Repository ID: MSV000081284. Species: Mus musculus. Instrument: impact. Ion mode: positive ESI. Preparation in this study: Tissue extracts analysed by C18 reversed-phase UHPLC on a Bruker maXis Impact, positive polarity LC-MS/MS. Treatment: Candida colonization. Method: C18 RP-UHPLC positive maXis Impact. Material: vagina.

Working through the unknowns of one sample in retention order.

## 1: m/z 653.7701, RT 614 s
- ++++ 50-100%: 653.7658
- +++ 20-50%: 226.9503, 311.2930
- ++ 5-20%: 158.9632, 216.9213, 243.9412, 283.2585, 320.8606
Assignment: Reads as inorganic or metal-containing ion.

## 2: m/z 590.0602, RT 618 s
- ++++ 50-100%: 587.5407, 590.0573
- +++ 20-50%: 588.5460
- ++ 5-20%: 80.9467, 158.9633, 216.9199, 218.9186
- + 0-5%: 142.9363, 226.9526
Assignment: Reads as inorganic or metal-containing ion.

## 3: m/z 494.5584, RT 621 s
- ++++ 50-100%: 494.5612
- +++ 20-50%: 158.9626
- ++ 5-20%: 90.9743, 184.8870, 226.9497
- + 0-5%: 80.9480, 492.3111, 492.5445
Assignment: Reads as inorganic or metal-containing ion.

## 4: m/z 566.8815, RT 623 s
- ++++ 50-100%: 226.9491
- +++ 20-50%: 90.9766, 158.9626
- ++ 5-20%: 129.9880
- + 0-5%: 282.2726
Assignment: Reads as inorganic or metal-containing ion.

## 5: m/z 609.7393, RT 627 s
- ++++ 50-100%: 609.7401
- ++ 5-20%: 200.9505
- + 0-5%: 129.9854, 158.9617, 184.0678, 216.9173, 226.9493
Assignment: Reads as inorganic or metal-containing ion.

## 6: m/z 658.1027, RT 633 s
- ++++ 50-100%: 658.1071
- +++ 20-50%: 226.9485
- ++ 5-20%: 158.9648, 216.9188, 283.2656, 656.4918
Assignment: Reads as inorganic or metal-containing ion.

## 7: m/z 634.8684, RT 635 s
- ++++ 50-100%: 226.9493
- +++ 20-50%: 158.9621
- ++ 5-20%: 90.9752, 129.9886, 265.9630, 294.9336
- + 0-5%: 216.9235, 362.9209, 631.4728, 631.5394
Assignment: Reads as inorganic or metal-containing ion.

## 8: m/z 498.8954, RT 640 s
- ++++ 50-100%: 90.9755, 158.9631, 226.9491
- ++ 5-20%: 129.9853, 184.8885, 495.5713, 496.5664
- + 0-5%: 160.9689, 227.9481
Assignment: Reads as inorganic or metal-containing ion.

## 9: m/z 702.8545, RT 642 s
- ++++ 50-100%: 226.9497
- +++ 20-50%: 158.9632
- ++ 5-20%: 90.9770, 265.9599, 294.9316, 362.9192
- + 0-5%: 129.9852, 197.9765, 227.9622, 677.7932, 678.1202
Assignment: Likely salt cluster ion: C7H14O21P2Na9+.

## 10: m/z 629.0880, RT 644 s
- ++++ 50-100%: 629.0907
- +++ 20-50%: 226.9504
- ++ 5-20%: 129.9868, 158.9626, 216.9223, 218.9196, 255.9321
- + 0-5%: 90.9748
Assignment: Reads as inorganic or metal-containing ion.

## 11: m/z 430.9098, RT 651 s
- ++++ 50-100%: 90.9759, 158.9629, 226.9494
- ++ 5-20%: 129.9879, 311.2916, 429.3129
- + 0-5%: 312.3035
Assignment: Reads as inorganic or metal-containing ion.

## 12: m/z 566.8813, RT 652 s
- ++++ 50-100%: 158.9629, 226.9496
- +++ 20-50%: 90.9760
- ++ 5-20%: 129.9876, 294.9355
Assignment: Reads as inorganic or metal-containing ion.

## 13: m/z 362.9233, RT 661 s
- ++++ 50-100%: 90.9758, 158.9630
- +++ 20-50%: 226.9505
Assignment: Reads as inorganic or metal-containing ion.

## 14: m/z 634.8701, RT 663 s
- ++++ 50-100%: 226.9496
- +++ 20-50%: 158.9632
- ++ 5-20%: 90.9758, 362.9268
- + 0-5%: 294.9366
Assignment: Reads as inorganic or metal-containing ion.

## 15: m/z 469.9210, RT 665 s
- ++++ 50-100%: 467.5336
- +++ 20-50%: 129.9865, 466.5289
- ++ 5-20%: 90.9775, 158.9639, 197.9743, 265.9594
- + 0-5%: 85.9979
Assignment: Reads as inorganic or metal-containing ion.
